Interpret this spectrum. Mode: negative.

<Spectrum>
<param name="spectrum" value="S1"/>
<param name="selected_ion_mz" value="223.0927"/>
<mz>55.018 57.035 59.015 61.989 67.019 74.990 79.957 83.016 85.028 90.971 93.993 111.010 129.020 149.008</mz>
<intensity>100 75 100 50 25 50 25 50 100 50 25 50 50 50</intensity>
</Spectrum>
Fragments with one fitting formula: 59.015 C2H3O2-, 57.035 C3H5O-, 55.018 C3H3O-. Formula: undetermined. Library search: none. tR 4.8 min.

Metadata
Organism: Haliotis discus hannai
Acquired on: ABI Sciex 5600 TripleTOF
Method: negative ion mode, HILIC
Treatment: 31 °C acute heat for 3 hours
Acclimation: 30 °C for 62 days
Material: hepatopancreas
Sample: chromatography: HILIC; Acquity UPLC BEH Amide (100 x 2.1mm, 1.7µm); heat exposure: group H exposure to 31°C for 3hours
Study: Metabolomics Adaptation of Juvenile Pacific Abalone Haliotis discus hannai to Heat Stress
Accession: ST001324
